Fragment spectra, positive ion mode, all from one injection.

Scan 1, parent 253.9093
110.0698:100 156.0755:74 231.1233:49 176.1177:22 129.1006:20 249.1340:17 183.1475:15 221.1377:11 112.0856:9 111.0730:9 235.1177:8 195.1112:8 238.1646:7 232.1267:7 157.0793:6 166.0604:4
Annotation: Not annotated. RT 0.8 min.

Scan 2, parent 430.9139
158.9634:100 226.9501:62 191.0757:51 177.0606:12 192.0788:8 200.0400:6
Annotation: Reads as salt cluster ion (C6O6F9Na4+). Confidence 0.95. RT 0.9 min.

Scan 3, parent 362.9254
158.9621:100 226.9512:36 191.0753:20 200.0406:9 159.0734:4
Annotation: Reads as salt cluster ion (C5HO6F6Na4+). Confidence 0.96. RT 0.9 min.

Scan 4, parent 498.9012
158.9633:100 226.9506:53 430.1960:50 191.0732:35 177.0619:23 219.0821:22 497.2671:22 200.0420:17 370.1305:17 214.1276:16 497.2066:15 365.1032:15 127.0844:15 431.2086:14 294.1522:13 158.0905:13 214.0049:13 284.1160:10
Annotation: Small ions: 158.0905 C6H12N3O2+. RT 1.0 min.

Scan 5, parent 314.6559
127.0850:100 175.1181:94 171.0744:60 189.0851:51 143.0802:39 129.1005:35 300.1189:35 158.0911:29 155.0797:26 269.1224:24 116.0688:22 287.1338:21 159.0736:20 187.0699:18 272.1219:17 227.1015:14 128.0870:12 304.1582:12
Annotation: Unknown. RT 1.0 min.

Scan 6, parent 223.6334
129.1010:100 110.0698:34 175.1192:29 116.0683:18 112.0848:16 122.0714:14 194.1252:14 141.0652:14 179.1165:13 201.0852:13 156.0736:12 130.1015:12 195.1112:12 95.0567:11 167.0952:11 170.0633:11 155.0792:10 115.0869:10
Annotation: No annotation. RT 1.0 min.

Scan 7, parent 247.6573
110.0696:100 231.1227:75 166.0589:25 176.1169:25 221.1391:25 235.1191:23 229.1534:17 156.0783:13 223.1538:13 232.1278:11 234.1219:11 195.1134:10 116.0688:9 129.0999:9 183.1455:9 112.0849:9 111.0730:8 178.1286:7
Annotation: Unknown. RT 1.2 min.

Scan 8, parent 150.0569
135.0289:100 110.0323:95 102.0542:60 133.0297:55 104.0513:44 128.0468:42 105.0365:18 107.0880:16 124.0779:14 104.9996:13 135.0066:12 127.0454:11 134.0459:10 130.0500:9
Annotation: Composition C5H12NO2S+; not identified further. Much of the strong signal is not assigned to this ion. RT 1.3 min.

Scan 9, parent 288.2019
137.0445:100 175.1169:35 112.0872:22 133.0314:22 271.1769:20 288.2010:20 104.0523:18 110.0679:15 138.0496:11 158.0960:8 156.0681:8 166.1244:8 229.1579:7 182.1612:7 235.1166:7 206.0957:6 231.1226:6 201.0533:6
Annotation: Tentative composition C12H26N5O3+. A better scan would help confirm this. Confidence 0.84. RT 1.4 min.
Annotated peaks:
  137.0445 = C5H5N4O+ (loss of C7H21NO2)
  175.1169 = C6H15N4O2+ (loss of C6H11NO)
  288.2010 = C12H26N5O3+ (precursor)

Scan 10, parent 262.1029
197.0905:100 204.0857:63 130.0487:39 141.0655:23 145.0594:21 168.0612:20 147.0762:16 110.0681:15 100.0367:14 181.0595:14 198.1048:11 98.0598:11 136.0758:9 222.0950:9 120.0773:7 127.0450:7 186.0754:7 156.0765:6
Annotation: Ion C9H16N3O6+, likely [M+H]+ of C9H15N3O6; structure open. Confidence 0.79. RT 1.5 min.
Candidates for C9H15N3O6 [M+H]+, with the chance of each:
  0.08 aspartylglutamine, NC(=O)CCC(NC(=O)C(N)CC(=O)O)C(=O)O
  0.05 gamma-Glutamylasparagine, NC(=O)CC(NC(=O)CCC(N)C(=O)O)C(=O)O
  0.87 none of these
Annotated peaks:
  98.0598 = C5H8NO+ (loss of C4H8N2O5)
  130.0487 = C5H8NO3+ (loss of C4H8N2O3)
  141.0655 = C6H9N2O2+ (loss of C3H7NO4)
  145.0594 = C5H9N2O3+ (loss of C4H7NO3)
  147.0762 = C5H11N2O3+ (loss of C4H5NO3)
  181.0595 = C8H9N2O3+ (loss of CH7NO3)
  186.0754 = C8H12NO4+ (loss of CH4N2O2)
  204.0857 = C8H14NO5+ (loss of CH2N2O)
  222.0950 = C8H16NO6+ (loss of CN2)

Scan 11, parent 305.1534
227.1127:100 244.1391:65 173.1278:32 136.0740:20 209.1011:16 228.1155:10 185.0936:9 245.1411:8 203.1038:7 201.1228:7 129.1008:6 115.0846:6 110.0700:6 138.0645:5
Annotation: Small ions: 138.0645 C6H8N3O+, 110.0700 C5H8N3+. RT 1.8 min.

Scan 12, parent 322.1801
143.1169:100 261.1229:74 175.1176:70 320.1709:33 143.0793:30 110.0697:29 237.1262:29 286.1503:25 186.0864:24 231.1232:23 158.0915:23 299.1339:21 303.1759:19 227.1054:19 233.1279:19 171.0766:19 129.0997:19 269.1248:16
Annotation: Small ions: 110.0697 C5H8N3+. RT 1.8 min.

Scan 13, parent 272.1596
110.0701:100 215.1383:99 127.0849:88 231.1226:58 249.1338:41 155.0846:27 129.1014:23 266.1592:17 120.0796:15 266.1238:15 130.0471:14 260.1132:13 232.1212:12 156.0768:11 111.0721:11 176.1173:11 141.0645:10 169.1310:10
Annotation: Ion C12H22N3O4+, likely [M+H]+ of C12H21N3O4; structure open. Confidence 0.86. RT 1.9 min.
Candidates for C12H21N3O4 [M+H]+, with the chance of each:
  0.29 Gly-Pro-Val, CC(C)C(NC(=O)C1CCCN1C(=O)CN)C(=O)O
  0.71 none of these
Annotated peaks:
  110.0701 = C5H8N3+ (loss of C7H14O4)
  120.0796 = C8H10N+ (loss of C4H12N2O4)
  127.0849 = C6H11N2O+ (loss of C6H11NO3)
  129.1014 = C6H13N2O+ (loss of C6H9NO3)
  141.0645 = C6H9N2O2+ (loss of C6H13NO2)
  176.1173 = C10H14N3+ (loss of C2H8O4)
  215.1383 = C10H19N2O3+ (loss of C2H3NO)

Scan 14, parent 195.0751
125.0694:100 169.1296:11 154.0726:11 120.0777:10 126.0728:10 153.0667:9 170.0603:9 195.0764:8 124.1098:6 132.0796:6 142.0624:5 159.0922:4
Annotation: Ion C9H11N2O3+, likely [M+H]+ of C9H10N2O3; structure open. A better scan would help confirm this. Confidence 0.79. RT 1.9 min.
Annotated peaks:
  125.0694 = C6H9N2O+ (loss of C3H2O2)
  154.0726 = C7H10N2O2+•
  195.0764 = C9H11N2O3+ (precursor)

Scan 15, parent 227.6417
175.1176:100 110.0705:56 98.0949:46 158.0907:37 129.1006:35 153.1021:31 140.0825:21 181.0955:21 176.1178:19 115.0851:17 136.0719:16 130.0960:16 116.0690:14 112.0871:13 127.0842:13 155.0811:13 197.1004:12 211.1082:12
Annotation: Unassigned. RT 2.0 min.

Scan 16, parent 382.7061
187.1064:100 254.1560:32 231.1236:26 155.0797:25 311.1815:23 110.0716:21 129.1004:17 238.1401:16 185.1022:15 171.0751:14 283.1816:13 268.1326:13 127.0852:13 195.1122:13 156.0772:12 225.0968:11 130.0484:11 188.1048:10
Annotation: Small ions: 130.0484 C5H8NO3+. RT 2.0 min.

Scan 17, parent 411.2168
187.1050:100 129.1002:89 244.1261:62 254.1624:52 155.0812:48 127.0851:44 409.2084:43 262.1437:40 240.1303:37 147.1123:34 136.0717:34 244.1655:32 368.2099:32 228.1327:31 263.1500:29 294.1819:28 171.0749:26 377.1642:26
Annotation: Precursor loses HNCO to 368.2099. RT 2.0 min.

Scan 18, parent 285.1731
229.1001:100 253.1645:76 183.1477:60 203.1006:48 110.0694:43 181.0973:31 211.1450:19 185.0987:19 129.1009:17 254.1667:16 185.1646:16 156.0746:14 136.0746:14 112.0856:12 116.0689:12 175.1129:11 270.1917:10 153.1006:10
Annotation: Small ions: 112.0856 C5H10N3+. RT 2.0 min.

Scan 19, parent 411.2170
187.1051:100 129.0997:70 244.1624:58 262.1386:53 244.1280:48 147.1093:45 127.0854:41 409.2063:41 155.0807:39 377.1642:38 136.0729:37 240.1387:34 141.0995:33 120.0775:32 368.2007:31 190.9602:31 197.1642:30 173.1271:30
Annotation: Unassigned. RT 2.0 min.

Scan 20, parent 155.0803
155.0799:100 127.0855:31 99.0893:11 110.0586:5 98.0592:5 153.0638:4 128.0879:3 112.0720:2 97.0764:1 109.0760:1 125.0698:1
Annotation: Likely Cyclo-prolylglycine, O=C1NCC(=O)N2CCCC12 or a close isomer (C7H10N2O2, [M+H]+). Class: Carboxylic acids and derivatives. Confidence 0.87. RT 2.1 min.
Candidates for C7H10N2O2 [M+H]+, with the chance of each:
  0.87 Cyclo-prolylglycine, O=C1NCC(=O)N2CCCC12
  0.04 1-prop-2-enylpiperazine-2,5-dione, C=CCN1CC(=O)NCC1=O
  0.09 none of these
Annotated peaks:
  98.0592 = C5H8NO+ (loss of C2H3NO)
  109.0760 = C6H9N2+ (loss of CH2O2)
  110.0586 = C6H8NO+ (loss of CH3NO)
  125.0698 = C6H9N2O+ (loss of CH2O)
  127.0855 = C6H11N2O+ (loss of CO)
  155.0799 = C7H11N2O2+ (precursor)

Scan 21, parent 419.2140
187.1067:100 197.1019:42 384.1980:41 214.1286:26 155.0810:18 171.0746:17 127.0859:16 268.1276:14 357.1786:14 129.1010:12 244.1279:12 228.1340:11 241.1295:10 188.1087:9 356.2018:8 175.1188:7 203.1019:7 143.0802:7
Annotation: Small ions: 171.0746 C7H11N2O3+, 143.0802 C6H11N2O2+, 127.0859 C6H11N2O+. RT 2.1 min.

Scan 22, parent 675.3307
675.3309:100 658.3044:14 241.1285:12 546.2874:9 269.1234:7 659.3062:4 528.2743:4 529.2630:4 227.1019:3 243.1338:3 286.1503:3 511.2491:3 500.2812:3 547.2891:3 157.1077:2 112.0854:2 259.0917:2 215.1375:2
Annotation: Precursor loses C5H7NO3 to 546.2874. Small ions: 112.0854 C5H10N3+. Tentative formulas, best first: C36H47N6O5S+ (score 0.12, explains 100%). RT 2.1 min.

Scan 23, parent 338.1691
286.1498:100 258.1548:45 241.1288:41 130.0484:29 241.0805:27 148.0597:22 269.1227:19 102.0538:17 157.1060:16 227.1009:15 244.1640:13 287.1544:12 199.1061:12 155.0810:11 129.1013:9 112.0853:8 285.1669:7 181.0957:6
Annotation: Tentative composition C16H24N3O5+. This spectrum alone may not be enough to confirm it. Confidence 0.51. RT 2.1 min.
Candidates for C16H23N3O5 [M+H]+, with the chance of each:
  0.18 Val-Gly-Tyr, CC(C)C(N)C(=O)NCC(=O)NC(Cc1ccc(O)cc1)C(=O)O
  0.82 none of these
Annotated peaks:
  102.0538 = C4H8NO2+
  112.0853 = C5H10N3+
  129.1013 = C6H13N2O+
  130.0484 = C5H8NO3+
  148.0597 = C5H10NO4+ (loss of C11H14N2O)
  155.0810 = C7H11N2O2+ (loss of C9H13NO3)
  181.0957 = C9H13N2O2+ (loss of C7H11NO3)
  199.1061 = C9H15N2O3+ (loss of C7H9NO2)
  227.1009 = C10H15N2O4+ (loss of C6H9NO)
  241.0805 = C10H13N2O5+ (loss of C6H11N)
  241.1288 = C12H19NO4+•
  269.1227 = C13H19NO5+•
  286.1498 = C13H22N2O5+•

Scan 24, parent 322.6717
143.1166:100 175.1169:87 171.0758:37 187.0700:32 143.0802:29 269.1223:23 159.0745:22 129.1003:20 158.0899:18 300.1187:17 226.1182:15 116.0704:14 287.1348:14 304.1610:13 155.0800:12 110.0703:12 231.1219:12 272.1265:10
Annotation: Small ions: 116.0704 C5H10NO2+. RT 2.2 min.

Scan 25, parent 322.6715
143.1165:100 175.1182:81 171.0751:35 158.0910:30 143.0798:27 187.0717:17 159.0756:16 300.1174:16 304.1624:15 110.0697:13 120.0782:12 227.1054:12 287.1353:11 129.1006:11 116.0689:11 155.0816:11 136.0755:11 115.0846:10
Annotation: Small ions: 116.0689 C5H10NO2+, 115.0846 C5H11N2O+, 110.0697 C5H8N3+. RT 2.2 min.

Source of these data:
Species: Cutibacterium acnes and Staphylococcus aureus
Instrument: maXis
Sample: material: culture supernatant XAD16 extract; method: C18 reversed phase, ESI positive, maXis Q-TOF; setting: anaerobic culture; medium: BHI liquid medium; treatment: coculture; strain: KPA171202 and JE2
Title: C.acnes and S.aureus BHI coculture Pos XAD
